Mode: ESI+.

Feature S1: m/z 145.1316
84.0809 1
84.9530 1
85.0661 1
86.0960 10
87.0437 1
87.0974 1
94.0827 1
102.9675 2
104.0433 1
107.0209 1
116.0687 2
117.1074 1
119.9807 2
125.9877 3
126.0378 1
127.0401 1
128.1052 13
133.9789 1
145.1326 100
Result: Losses from the precursor: NH3 to 128.1052. Small ions: 86.0960 C5H12N+. Formula: undetermined. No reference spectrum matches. RT = 32 s

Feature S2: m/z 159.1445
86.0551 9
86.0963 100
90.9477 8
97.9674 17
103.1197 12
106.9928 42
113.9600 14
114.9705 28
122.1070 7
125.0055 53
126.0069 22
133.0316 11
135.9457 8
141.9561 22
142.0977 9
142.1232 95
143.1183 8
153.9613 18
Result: Formula: undetermined. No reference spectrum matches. RT = 49 s

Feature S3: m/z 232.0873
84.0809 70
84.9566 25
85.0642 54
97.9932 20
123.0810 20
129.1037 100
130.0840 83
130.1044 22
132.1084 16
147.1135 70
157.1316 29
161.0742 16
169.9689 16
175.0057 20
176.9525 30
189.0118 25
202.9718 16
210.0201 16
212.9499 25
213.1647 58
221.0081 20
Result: Formula: undetermined. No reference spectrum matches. RT = 136 s

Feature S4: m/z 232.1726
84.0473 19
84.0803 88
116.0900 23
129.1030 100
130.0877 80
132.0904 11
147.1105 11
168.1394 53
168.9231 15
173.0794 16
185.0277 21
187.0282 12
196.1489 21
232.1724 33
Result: Small ions: 84.0803 C5H10N+. Formula: undetermined. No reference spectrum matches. RT = 137 s

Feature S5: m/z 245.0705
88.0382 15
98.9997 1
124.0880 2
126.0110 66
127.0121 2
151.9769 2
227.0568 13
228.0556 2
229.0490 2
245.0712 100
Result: Small ions: 88.0382 C3H6NO2+. Ranked ion formulas (unconfirmed): C8H13N4O3S+ (46% of fragment height). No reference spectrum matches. RT = 142 s

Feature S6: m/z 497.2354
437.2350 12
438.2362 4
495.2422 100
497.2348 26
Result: Tentative composition C20H42KO11+. This ion alone may not settle the call. Much of the strong signal is not assigned to this ion. RT = 180 s

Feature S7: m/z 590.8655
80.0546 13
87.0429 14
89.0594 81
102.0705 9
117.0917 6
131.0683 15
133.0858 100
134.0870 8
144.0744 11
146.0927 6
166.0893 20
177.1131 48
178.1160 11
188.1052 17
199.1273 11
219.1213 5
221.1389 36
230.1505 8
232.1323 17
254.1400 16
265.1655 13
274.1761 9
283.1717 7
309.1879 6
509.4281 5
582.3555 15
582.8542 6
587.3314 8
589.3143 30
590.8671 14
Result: Small ions: 117.0917 C6H13O2+, 89.0594 C4H9O2+, 87.0429 C4H7O2+. Formula: undetermined. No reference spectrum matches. RT = 227 s

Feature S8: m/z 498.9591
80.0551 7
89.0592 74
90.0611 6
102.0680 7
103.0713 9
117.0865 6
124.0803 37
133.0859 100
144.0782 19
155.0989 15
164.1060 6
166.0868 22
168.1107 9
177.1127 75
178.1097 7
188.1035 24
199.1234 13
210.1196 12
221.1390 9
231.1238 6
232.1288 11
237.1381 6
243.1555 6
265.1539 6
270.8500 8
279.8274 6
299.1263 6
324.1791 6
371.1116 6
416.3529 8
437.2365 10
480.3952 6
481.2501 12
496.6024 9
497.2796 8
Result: Small ions: 166.0868 C9H12NO2+, 133.0859 C6H13O3+, 89.0592 C4H9O2+. Formula: undetermined. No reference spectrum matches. RT = 239 s

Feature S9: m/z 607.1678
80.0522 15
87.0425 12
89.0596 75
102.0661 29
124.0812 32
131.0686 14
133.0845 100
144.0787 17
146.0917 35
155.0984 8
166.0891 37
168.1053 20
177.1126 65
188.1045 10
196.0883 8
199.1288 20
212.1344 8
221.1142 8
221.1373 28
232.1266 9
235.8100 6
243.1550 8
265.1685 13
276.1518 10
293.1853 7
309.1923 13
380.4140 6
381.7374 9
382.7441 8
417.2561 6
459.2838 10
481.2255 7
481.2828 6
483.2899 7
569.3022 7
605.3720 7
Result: Small ions: 146.0917 C5H12N3O2+, 89.0596 C4H9O2+. Formula: undetermined. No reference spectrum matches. RT = 268 s

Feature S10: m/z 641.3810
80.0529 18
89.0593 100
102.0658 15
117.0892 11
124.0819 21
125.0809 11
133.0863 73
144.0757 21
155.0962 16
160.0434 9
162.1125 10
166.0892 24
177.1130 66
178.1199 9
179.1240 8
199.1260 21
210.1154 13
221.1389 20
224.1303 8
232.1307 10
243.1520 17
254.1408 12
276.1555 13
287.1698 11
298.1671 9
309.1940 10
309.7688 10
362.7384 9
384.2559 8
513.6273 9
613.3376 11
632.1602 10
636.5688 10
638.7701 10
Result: Small ions: 162.1125 C7H16NO3+, 144.0757 C5H10N3O2+, 133.0863 C6H13O3+, 89.0593 C4H9O2+. Formula: undetermined. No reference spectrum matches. RT = 269 s

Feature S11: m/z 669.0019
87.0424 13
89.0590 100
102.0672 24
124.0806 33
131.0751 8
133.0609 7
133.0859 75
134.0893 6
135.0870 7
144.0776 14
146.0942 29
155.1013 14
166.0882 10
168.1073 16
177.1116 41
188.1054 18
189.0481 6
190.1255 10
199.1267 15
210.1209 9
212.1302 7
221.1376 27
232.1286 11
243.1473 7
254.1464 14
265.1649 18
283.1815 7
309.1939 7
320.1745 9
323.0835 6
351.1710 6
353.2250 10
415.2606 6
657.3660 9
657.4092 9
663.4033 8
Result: Small ions: 133.0859 C6H13O3+, 89.0590 C4H9O2+. Formula: undetermined. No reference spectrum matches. RT = 270 s

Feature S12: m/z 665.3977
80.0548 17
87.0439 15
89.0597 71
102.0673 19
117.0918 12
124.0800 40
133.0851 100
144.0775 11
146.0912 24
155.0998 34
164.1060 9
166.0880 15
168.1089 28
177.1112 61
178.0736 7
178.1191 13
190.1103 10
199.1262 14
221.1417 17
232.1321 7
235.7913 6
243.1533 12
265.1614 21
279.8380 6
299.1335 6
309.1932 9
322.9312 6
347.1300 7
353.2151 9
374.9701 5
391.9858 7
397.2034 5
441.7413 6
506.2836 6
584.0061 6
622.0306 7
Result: Small ions: 146.0912 C5H12N3O2+, 89.0597 C4H9O2+, 87.0439 C4H7O2+. Formula: undetermined. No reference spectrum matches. RT = 271 s

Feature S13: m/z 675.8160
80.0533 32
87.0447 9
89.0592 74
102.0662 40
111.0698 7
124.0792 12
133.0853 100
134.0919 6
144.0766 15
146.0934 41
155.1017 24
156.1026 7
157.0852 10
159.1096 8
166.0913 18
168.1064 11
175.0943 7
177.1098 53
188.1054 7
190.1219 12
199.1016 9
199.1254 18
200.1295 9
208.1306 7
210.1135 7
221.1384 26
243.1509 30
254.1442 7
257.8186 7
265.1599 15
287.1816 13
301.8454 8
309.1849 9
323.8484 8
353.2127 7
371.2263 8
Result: Small ions: 89.0592 C4H9O2+, 87.0447 C4H7O2+. Formula: undetermined. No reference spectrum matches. RT = 271 s

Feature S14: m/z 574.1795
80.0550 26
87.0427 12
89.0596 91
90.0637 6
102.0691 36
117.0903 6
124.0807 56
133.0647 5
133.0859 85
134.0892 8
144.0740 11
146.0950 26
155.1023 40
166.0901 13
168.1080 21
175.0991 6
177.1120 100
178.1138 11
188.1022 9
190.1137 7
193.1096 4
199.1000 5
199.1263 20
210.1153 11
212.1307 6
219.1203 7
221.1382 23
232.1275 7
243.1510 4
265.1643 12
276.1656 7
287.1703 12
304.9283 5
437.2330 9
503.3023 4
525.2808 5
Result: Small ions: 133.0859 C6H13O3+, 89.0596 C4H9O2+. Formula: undetermined. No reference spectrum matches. RT = 272 s

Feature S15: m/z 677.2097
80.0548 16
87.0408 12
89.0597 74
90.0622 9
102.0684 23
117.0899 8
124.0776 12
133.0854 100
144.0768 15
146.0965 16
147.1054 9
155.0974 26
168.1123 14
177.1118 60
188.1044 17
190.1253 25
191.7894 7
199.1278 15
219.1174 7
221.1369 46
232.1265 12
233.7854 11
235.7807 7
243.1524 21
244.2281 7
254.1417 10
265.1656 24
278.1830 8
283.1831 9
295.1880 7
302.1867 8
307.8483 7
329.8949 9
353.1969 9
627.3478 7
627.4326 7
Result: Small ions: 168.1123 C8H14N3O+, 146.0965 C10H12N+, 89.0597 C4H9O2+. Formula: undetermined. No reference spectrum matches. RT = 272 s

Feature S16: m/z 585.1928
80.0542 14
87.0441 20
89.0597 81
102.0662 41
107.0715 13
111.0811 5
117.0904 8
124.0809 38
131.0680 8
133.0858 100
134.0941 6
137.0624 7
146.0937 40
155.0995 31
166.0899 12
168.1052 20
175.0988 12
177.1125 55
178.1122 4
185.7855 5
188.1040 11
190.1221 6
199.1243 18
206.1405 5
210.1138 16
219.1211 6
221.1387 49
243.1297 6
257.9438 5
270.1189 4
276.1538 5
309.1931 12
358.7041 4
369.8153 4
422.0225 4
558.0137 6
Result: Small ions: 89.0597 C4H9O2+, 87.0441 C4H7O2+. Formula: undetermined. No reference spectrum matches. RT = 273 s

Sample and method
Source: Homo sapiens
Instrument: maXis
Study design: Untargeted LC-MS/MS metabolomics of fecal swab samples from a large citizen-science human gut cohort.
Clinical group: unhealthy (not otherwise specified)
Material: feces
Extract: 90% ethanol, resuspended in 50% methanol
Data set: AmericanGut3K dataset
Accession: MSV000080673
